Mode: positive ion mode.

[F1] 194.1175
194.1176 100 C11H16NO2+ (precursor)
135.0441 62 C8H7O2+
58.0656 20 C3H8N+
111.9684 9
148.9771 6
71.9523 5
107.0490 3 C7H7O+
What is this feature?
The ion is C11H16NO2+. A better scan would help confirm this. Estimated probability 0.97. It comes off at 412 s.
Candidates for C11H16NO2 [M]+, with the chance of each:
- (4-carboxyphenyl)methyl-trimethylazanium, C[N+](C)(C)Cc1ccc(C(=O)O)cc1 (47%)
- not listed (53%)

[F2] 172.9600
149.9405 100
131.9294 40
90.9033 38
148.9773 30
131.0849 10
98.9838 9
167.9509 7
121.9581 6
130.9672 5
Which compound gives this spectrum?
Reads as inorganic or metal-containing ion. Estimated probability 0.80. It comes off at 417 s.

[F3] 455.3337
455.3343 100 C24H48NaO6+ (precursor)
115.0366 41 C3H8NaO3+
363.2870 3 C21H40NaO3+
Identity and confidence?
Ion C24H48NaO6+, likely [M+Na]+ of C24H48O6; structure open. Estimated probability 1.00. It comes off at 420 s.

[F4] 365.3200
365.3203 100 C27H41+ (precursor)
95.0855 25 C7H11+
109.1010 17 C8H13+
149.1326 17 C11H17+
121.1009 11 C9H13+
159.1172 10 C12H15+
81.0702 10 C6H9+
175.1478 10 C13H19+
147.1165 10 C11H15+
201.1636 10 C15H21+
Annotation?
Tentative composition C27H41+. Estimated probability 0.78. It comes off at 425 s.

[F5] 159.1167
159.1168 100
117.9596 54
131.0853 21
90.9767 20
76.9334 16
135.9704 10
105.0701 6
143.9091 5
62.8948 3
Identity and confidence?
The ion is C12H15+. A better scan would help confirm this. It comes off at 426 s.

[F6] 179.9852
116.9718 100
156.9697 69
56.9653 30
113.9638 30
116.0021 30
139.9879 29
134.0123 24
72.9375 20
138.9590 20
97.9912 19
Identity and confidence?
Reads as inorganic or metal-containing ion. Estimated probability 0.80. It comes off at 428 s.

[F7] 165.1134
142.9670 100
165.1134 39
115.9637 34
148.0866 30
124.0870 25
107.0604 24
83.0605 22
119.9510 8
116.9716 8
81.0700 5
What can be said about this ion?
Tentative composition C8H13N4+. It comes off at 432 s.

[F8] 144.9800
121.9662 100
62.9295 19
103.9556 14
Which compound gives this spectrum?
Reads as inorganic or metal-containing ion. A better scan would help confirm this. Estimated probability 0.78. It comes off at 437 s.

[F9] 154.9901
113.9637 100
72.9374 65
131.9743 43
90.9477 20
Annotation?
Reads as inorganic or metal-containing ion. Estimated probability 0.80. It comes off at 438 s.

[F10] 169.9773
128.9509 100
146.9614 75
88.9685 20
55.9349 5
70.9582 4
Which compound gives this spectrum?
Reads as inorganic or metal-containing ion. Estimated probability 0.80. It comes off at 442 s.

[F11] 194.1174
194.1175 100 C11H16NO2+ (precursor)
135.0440 60 C8H7O2+
58.0656 22 C3H8N+
148.9770 7
111.9682 7
107.0491 5 C7H7O+
130.9667 3
129.9793 2
Identity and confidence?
Tentatively (4-carboxyphenyl)methyl-trimethylazanium, C[N+](C)(C)Cc1ccc(C(=O)O)cc1 (C11H16NO2, [M]+). Estimated probability 0.57. It comes off at 442 s.
Candidates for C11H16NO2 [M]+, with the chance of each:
- (4-carboxyphenyl)methyl-trimethylazanium, C[N+](C)(C)Cc1ccc(C(=O)O)cc1 (57%)
- (3-carboxyphenyl)methyl-trimethylazanium, C[N+](C)(C)Cc1cccc(C(=O)O)c1 (6%)
- not listed (37%)

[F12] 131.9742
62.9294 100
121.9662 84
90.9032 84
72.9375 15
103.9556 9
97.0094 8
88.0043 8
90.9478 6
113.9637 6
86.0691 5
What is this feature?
Reads as inorganic or metal-containing ion. Estimated probability 0.80. It comes off at 444 s.

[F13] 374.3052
121.0646 100 C8H9O+
138.0913 42 C8H12NO+
374.3046 15 C24H40NO2+ (precursor)
91.9118 7
115.0660 6
61.9202 6
Identity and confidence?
A weak lead: FA 16:1 amide of tyramine, C24H39NO2, [M+H]+. Estimated probability 0.51. It comes off at 447 s.

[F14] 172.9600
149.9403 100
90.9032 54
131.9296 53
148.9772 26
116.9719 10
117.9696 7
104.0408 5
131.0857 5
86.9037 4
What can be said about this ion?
Reads as inorganic or metal-containing ion. Estimated probability 0.80. It comes off at 447 s.

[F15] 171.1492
171.1494 100 C9H19N2O+ (precursor)
89.0710 93 C3H9N2O+
72.0446 71 C3H6NO+
148.9782 65
116.9723 30
130.9664 21
107.9505 13
125.9615 12
148.9671 11
72.9374 10
What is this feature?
Ion C9H19N2O+, likely [M+H]+ of C9H18N2O; structure open. A better scan would help confirm this. Estimated probability 0.91. It comes off at 454 s.
Candidates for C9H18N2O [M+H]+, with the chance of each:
- 3-Cyclohexyl-1,1-dimethylurea, CN(C)C(=O)NC1CCCCC1 (42%)
- not listed (58%)

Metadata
Sample origin: Mus musculus
Acquired on: Q Exactive
Method: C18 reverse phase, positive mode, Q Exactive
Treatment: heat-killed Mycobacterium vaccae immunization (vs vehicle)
Social defeat: SHC
Setting: chronic disruption of rhythms
Time: day 48
Latitude and longitude as deposited: 40.10 N, 107.25 W
Strain: C57BL/6N
Material: feces
Dataset: ONR Primary - Stool
